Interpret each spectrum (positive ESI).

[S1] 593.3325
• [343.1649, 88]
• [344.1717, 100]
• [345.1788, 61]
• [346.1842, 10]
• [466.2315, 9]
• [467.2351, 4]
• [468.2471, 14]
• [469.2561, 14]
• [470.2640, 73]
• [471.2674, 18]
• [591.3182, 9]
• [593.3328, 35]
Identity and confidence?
Likely formula C33H44N4O6 ([M+H]+, ion C33H45N4O6+). Class: Tetrapyrroles and derivatives. (p = 0.88). Retention time: 4.3 min.
Structure candidates for C33H44N4O6 [M+H]+, most likely first: CCC1=C(C)C(=O)NC1CC1=NC(=Cc2[nH]c(CC3NC(=O)C(CC)C3C)c(C)c2CCC(=O)O)C(CCC(=O)O)=C1C (in silico) (0.12) | CCC=C(C)C(Cc1[nH]c(C=C2N=C(CC3NC(=O)C(C)=C3CC)C(C)=C2CCC(=O)O)c(CCC(=O)O)c1C)NC=O (0.04) | something else (0.84)

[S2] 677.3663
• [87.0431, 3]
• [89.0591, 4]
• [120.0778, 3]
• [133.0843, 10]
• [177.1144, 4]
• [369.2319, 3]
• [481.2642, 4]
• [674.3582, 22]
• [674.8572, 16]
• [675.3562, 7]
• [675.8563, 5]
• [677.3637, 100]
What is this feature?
Fragments with one fitting formula: 89.0591 C4H9O2+, 87.0431 C4H7O2+. Often a marker: 89.0591 (polyethylene glycol unit); isomers are possible. No formula scored well. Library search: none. Retention time: 3.9 min.

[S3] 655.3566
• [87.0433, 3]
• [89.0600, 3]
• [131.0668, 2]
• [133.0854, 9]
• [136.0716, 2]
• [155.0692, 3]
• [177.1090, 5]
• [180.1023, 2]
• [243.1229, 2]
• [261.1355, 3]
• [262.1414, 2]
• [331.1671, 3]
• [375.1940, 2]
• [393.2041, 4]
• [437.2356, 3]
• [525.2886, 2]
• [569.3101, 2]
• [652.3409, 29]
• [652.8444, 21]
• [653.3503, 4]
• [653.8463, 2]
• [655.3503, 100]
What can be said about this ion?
Fragments with one fitting formula: 155.0692 C8H11O3+, 133.0854 C6H13O3+, 87.0433 C4H7O2+. Often a marker: 133.0854 (polyethylene glycol unit); isomers are possible. No formula scored well. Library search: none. Retention time: 3.9 min.

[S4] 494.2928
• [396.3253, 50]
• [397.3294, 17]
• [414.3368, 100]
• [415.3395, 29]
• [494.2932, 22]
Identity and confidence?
Best ion formula, uncertain: C27H44NO5S+. A better scan would help confirm this. Retention time: 4.2 min.

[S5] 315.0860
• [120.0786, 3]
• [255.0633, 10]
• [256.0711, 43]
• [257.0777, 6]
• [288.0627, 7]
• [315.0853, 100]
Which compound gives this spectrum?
Losses from the precursor: C2H4O2 to 255.0633. Fragments with one fitting formula: 120.0786 C8H10N+. No formula scored well. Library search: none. Retention time: 3.7 min.

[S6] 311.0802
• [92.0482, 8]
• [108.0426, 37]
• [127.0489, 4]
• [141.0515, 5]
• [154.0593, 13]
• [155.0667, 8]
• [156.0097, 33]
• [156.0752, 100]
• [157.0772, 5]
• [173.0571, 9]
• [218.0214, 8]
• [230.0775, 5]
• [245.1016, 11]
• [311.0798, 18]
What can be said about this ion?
Likely Sulfadimethoxine, COc1cc(NS(=O)(=O)c2ccc(N)cc2)nc(OC)n1 (C12H14N4O4S, [M+H]+). Class: Benzene and substituted derivatives. (p = 0.79). Retention time: 3.8 min.
Structure candidates for C12H14N4O4S [M+H]+, most likely first: Sulfadimethoxine, COc1cc(NS(=O)(=O)c2ccc(N)cc2)nc(OC)n1 (0.79) | sulphamoprine, COc1cc(OC)nc(NS(=O)(=O)c2ccc(N)cc2)n1 (0.09) | Sulfadoxine, COc1ncnc(NS(=O)(=O)c2ccc(N)cc2)c1OC (0.05) | something else (0.07)

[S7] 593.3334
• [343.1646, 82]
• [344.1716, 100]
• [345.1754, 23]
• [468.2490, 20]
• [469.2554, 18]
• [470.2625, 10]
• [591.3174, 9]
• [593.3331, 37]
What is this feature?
Likely formula C33H44N4O6 ([M+H]+, ion C33H45N4O6+). Class: Tetrapyrroles and derivatives. (p = 0.88). Retention time: 4.1 min.
Structure candidates for C33H44N4O6 [M+H]+, most likely first: CCC1=C(C)C(=O)NC1CC1=NC(=Cc2[nH]c(CC3NC(=O)C(CC)C3C)c(C)c2CCC(=O)O)C(CCC(=O)O)=C1C (in silico) (0.12) | CCC=C(C)C(Cc1[nH]c(C=C2N=C(CC3NC(=O)C(C)=C3CC)C(C)=C2CCC(=O)O)c(CCC(=O)O)c1C)NC=O (0.04) | something else (0.84)

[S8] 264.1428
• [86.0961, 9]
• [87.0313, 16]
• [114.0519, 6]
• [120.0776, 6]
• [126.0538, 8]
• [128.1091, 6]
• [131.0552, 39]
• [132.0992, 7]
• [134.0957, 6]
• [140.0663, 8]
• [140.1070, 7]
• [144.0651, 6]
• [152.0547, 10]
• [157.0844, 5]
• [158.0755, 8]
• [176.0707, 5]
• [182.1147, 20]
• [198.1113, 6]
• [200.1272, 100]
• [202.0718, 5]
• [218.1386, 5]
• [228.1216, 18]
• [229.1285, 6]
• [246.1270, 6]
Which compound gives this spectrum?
Best ion formula, uncertain: C11H22NO6+. A better scan would help confirm this. Retention time: 0.4 min.

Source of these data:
Source: Homo sapiens
Acquired on: impact
This injection: clinical group: ulcerative colitis; treatment: surgery (ileocolonic resection or colectomy); material: feces
Study: SEED Grants - IBD Fecal
MassIVE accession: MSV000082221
